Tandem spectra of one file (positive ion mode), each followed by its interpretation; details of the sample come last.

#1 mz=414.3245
[271.152]=1.000 C14H23O5+ (C9H21N lost)
[272.155]=0.521
[397.295]=0.226 C23H41O5+ (NH3 lost)
[166.094]=0.175
[121.061]=0.154
[371.162]=0.145
[398.299]=0.137
[209.116]=0.132 C12H17O3+
[291.228]=0.128
[177.111]=0.124
[136.116]=0.111
[127.148]=0.107 C9H19+
[133.084]=0.107
[221.141]=0.107
[169.055]=0.103
[163.071]=0.094
[178.110]=0.094
[105.069]=0.090 C8H9+
[107.078]=0.090
[119.082]=0.090
[151.094]=0.085 C6H15O4+
[177.045]=0.081
[354.165]=0.081
[387.179]=0.081
[165.093]=0.056
Assignment: C23H44NO5+; most likely C23H40O5 as [M+NH4]+. No structure assigned. RT 389 s.
Structure candidates for C23H40O5 [M+NH4]+, most likely first: CCCCCCC(C)(C)c1ccc(OCCOCCOCCOCCO)cc1: 0.49 | nonoxynol 4, CCCCCCCCCc1ccc(OCCOCCOCCOCCO)cc1: 0.11 | none of these: 0.40

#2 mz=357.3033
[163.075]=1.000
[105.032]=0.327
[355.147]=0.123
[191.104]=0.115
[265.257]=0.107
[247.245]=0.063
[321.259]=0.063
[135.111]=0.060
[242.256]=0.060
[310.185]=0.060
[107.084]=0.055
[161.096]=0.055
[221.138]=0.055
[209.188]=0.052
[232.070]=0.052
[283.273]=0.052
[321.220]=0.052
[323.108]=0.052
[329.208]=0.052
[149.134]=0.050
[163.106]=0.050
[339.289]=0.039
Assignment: Ion formula probably C21H41O4+. This scan alone may not settle the call. RT 357 s.

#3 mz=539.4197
[133.085]=1.000 C6H13O3+
[177.111]=0.692 C8H17O4+
[539.415]=0.678 precursor
[257.245]=0.616 C16H33O2+
[221.135]=0.513 C10H21O5+
[371.227]=0.482 C16H35O9+ (C12H24 lost)
[265.163]=0.403 C12H25O6+
[301.271]=0.280 C18H37O3+
[169.193]=0.244 C12H25+
[372.229]=0.202
[213.220]=0.199 C14H29O+
[327.196]=0.185 C14H31O8+
[232.129]=0.168
[309.190]=0.151 C14H29O7+
[113.129]=0.132
[436.768]=0.126
[188.102]=0.123
[428.765]=0.123
[254.138]=0.118
[222.142]=0.109
[243.160]=0.109 C13H23O4+
[495.390]=0.106 C26H55O8+ (C2H4O lost)
[528.880]=0.106
[315.288]=0.104 C19H39O3+
[451.357]=0.104 C24H51O7+ (C4H8O2 lost)
[525.279]=0.098
[527.866]=0.098
[178.116]=0.095
Assignment: C28H59O9+; most likely C28H58O9 as [M+H]+. No structure assigned. RT 399 s.
Structure candidates for C28H58O9 [M+H]+, most likely first: Octaethylene glycol monododecyl ether, CCCCCCCCCCCCOCCOCCOCCOCCOCCOCCOCCOCCO: 0.49 | none of these: 0.51

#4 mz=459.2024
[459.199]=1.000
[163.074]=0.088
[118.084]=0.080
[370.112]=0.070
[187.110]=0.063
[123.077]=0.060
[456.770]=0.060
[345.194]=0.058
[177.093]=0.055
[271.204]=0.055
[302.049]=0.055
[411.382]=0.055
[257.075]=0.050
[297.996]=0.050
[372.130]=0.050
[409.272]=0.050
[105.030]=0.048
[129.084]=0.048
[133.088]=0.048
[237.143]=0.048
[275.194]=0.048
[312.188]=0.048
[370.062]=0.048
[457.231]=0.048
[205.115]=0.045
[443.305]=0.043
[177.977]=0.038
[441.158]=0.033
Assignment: Ion formula probably C23H32NaO8+. Another ion of the same compound would help confirm this. RT 362 s.

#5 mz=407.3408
[133.085]=1.000
[239.149]=0.780 C10H23O6+ (C12H24 lost)
[407.336]=0.532 precursor
[177.110]=0.468
[134.088]=0.218
[363.309]=0.218 C20H43O5+ (C2H4O lost)
[213.215]=0.181
[169.194]=0.179 C12H25+
[257.244]=0.160 C16H33O2+ (C6H14O4 lost)
[240.150]=0.131
[195.121]=0.112 C8H19O5+
[151.096]=0.110 C6H15O4+
[221.137]=0.098
[127.145]=0.085
[258.249]=0.081
[113.132]=0.079 C8H17+
[117.090]=0.079 C6H13O2+
[301.271]=0.067 C18H37O3+ (C4H10O3 lost)
[311.250]=0.067
[319.278]=0.062
[136.925]=0.056
[102.067]=0.052
[107.068]=0.050
[188.150]=0.050
[275.258]=0.050 C16H35O3+ (C6H12O3 lost)
[367.142]=0.050
[85.964]=0.048
[114.136]=0.048
Assignment: Tentatively Laureth-5, CCCCCCCCCCCCOCCOCCOCCOCCOCCO or a related isomer (C22H46O6, [M+H]+). Class: Organooxygen compounds. RT 401 s.
Structure candidates for C22H46O6 [M+H]+, most likely first: Laureth-5, CCCCCCCCCCCCOCCOCCOCCOCCOCCO: 0.52 | CCCCCCC(C)CCCCOCCOCCOCCOCCOCCO: 0.06 | CCCCCCCCC(C)CCOCCOCCOCCOCCOCCO: 0.06 | none of these: 0.36

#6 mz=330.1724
[149.023]=1.000 C8H5O3+ (C11H19NO lost)
[91.052]=0.445 C7H7+
[205.085]=0.304 C12H13O3+ (C7H11NO lost)
[149.059]=0.265 C9H9O2+ (C10H15NO2 lost)
[121.026]=0.124 C7H5O2+
[105.033]=0.118 C7H5O+
[150.026]=0.091
[249.011]=0.083
[206.091]=0.077
[93.063]=0.065
[165.075]=0.062
[269.058]=0.062
[315.061]=0.062
[249.221]=0.059
[261.118]=0.059
[315.199]=0.059
[97.103]=0.056
[282.281]=0.056
[150.057]=0.047
[313.146]=0.044
[151.030]=0.041
Assignment: Ion formula probably C19H24NO4+. Another ion of the same compound would help confirm this. RT 373 s.

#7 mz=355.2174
[107.070]=1.000 C4H11O3+
[331.300]=0.193
[275.255]=0.173 C16H35O3+ (SO3 lost)
[353.209]=0.173
[127.149]=0.146 C9H19+
[187.023]=0.134
[319.289]=0.091
[334.144]=0.091
[215.119]=0.087
[169.203]=0.083
[338.139]=0.083
[125.992]=0.079
[158.996]=0.079 C2H7O6S+ (C14H28 lost)
[113.132]=0.075 C8H17+
[181.116]=0.075
[227.130]=0.075
[276.264]=0.075
[342.062]=0.075
[181.156]=0.071 C12H21O+ (C4H14O5S lost)
[254.250]=0.071
[353.265]=0.071
[313.288]=0.055
Assignment: Tentatively 2-(2-dodecoxyethoxy)ethyl hydrogen sulfate, CCCCCCCCCCCCOCCOCCOS(=O)(=O)O or a related isomer (C16H34O6S, [M+H]+). This scan alone may not settle the call. RT 372 s.
Structure candidates for C16H34O6S [M+H]+, most likely first: 2-(2-dodecoxyethoxy)ethyl hydrogen sulfate, CCCCCCCCCCCCOCCOCCOS(=O)(=O)O: 0.60 | none of these: 0.40

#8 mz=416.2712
[319.284]=1.000 C18H39O4+ (H3NO3S lost)
[320.287]=0.280
[151.095]=0.237 C6H15O4+
[141.117]=0.103
[133.086]=0.087 C6H13O3+
[277.226]=0.069
[337.329]=0.061
[127.149]=0.058 C9H19+
[129.070]=0.058 C10H9+
[327.692]=0.058
[346.219]=0.058
[216.187]=0.055
[257.251]=0.055
[356.207]=0.053 C15H34NO6S+ (C3H8O lost)
[369.148]=0.053
[397.267]=0.053
[143.085]=0.050 C11H11+
[288.237]=0.050 C16H34NOS+ (C2H8O6 lost)
[315.213]=0.050 C17H31O5+ (CH11NO2S lost)
[319.783]=0.050
[336.307]=0.047
[351.147]=0.047
[371.169]=0.047
[414.348]=0.045
Assignment: [M+NH4]+ of C18H38O7S; probably 2-[2-(2-dodecoxyethoxy)ethoxy]ethyl hydrogen sulfate, CCCCCCCCCCCCOCCOCCOCCOS(=O)(=O)O or a near isomer. RT 378 s.
Structure candidates for C18H38O7S [M+NH4]+, most likely first: 2-[2-(2-dodecoxyethoxy)ethoxy]ethyl hydrogen sulfate, CCCCCCCCCCCCOCCOCCOCCOS(=O)(=O)O: 0.73 | none of these: 0.27

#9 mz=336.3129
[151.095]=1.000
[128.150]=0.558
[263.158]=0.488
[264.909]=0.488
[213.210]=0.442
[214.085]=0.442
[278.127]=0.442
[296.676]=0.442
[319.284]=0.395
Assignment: The ion is C18H42NO4+. This scan alone may not settle the call. Some main peaks are unassigned, so the spectrum may be mixed. RT 394 s.

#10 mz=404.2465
[191.106]=1.000 C12H15O2+
[237.147]=0.916 C14H21O3+ (C9H13NO2 lost)
[192.108]=0.313
[238.150]=0.235
[135.079]=0.233 C9H11O+
[107.048]=0.120 C7H7O+
[364.146]=0.106
[173.094]=0.097 C12H13O+
[95.049]=0.091 C6H7O+
[300.161]=0.091 C18H22NO3+ (C5H12O2 lost)
[323.117]=0.091
[245.137]=0.082 C12H21O5+ (C11H13N lost)
[103.071]=0.078
[211.924]=0.078
[227.125]=0.070 C12H19O4+ (C11H15NO lost)
[371.238]=0.059
[127.119]=0.057
[308.203]=0.057 C21H26NO+ (C2H8O4 lost)
[151.119]=0.055
[193.114]=0.055
[121.099]=0.053 C9H13+
[172.947]=0.053
[176.968]=0.053
[117.075]=0.051
[223.106]=0.051
[335.224]=0.051
[210.109]=0.049 C11H16NO3+ (C12H18O2 lost)
[323.153]=0.049
Assignment: Ion formula probably C23H34NO5+. This scan alone may not settle the call. RT 328 s.

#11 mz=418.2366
[401.216]=1.000 C20H33O8+ (NH3 lost)
[402.218]=0.179
[119.085]=0.106 C9H11+
[201.109]=0.103 C10H17O4+
[101.057]=0.088 C5H9O2+
[135.081]=0.067 C9H11O+
[400.230]=0.056 C20H34NO7+ (H2O lost)
[245.136]=0.047 C12H21O5+ (C8H15NO3 lost)
[111.041]=0.041
[117.069]=0.041 C9H9+
[415.215]=0.041
[106.046]=0.036
[269.087]=0.036
[120.086]=0.035
[129.057]=0.035
[137.090]=0.035
[183.120]=0.035
[366.232]=0.035
[123.046]=0.033
[370.138]=0.033
[387.152]=0.032
[137.129]=0.030
[143.131]=0.030
[85.081]=0.029
[89.030]=0.029
[107.084]=0.029
[217.082]=0.029
[227.129]=0.029
Assignment: [M+NH4]+ of C20H32O8; best candidate, uncertain: (AA-BD)2 cylic, O=C1CCCCC(=O)OCCCCOC(=O)CCCCC(=O)OCCCCO1. RT 314 s.
Structure candidates for C20H32O8 [M+NH4]+, most likely first: (AA-BD)2 cylic, O=C1CCCCC(=O)OCCCCOC(=O)CCCCC(=O)OCCCCO1: 0.54 | none of these: 0.46

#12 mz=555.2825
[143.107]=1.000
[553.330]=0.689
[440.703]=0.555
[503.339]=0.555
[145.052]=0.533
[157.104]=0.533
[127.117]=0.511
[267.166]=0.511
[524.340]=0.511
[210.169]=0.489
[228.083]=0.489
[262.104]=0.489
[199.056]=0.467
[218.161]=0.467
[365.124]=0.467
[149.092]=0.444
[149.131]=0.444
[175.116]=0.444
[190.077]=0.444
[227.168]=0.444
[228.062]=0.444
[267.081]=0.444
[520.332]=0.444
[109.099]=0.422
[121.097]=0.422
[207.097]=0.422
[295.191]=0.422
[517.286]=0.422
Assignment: Ion formula probably C26H44NaO11+. Another ion of the same compound would help confirm this. RT 321 s.

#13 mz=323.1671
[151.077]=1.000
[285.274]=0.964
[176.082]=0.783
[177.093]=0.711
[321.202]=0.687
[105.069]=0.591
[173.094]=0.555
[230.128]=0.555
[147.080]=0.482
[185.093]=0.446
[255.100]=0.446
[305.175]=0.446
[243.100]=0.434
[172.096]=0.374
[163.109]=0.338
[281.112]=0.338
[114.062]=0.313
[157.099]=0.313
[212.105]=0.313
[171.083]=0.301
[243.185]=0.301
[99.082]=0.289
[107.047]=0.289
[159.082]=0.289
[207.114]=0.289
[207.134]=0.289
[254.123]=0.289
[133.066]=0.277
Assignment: Ion formula probably C21H23O3+. This scan alone may not settle the call. RT 315 s.

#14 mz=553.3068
[473.344]=1.000 C24H50NaO7+ (SO3 lost)
[474.350]=0.411
[475.352]=0.108
[551.344]=0.053
[209.186]=0.044 C12H26NaO+
[451.361]=0.038
[243.154]=0.033
[124.992]=0.030
[471.314]=0.030
[542.888]=0.030
[123.088]=0.029
[232.133]=0.029
[413.211]=0.029
[285.006]=0.028
[304.146]=0.028
[359.118]=0.028
[550.343]=0.028
[265.156]=0.026
[324.134]=0.026
[371.218]=0.026
[518.344]=0.026
[117.067]=0.025
[133.092]=0.025
[161.102]=0.025
[165.124]=0.025
[177.111]=0.025
[227.189]=0.025
[305.229]=0.025
Assignment: Tentatively CCCCCCCCCCCCOCCOCCOCCOCCOCCOCCOS(=O)(=O)O or a related isomer (C24H50O10S, [M+Na]+). This scan alone may not settle the call. RT 391 s.
Structure candidates for C24H50O10S [M+Na]+, most likely first: CCCCCCCCCCCCOCCOCCOCCOCCOCCOCCOS(=O)(=O)O: 0.52 | none of these: 0.48

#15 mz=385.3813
[324.323]=1.000 C21H42NO+ (C2H7NO lost)
[385.376]=0.531 precursor
[325.326]=0.337
[343.341]=0.108
[169.048]=0.087
[295.062]=0.080
[122.106]=0.076
[191.104]=0.073
[210.115]=0.073
[349.314]=0.073
[272.082]=0.069
[309.198]=0.069
[365.114]=0.069
[383.276]=0.069
[383.207]=0.066
[291.252]=0.059
[326.326]=0.045
Assignment: Ion formula probably C23H49N2O2+. This scan alone may not settle the call. RT 377 s.
Structure candidates for C23H48N2O2 [M+H]+, most likely first: N,N-dimethyl-3-(octadecanoylamino)propan-1-amine oxide, CCCCCCCCCCCCCCCCCC(=O)NCCC[N+](C)(C)[O-]: 0.31 | none of these: 0.69

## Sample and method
Species: Homo sapiens
Instrument: maXis
Sample: material: skin swab
Study: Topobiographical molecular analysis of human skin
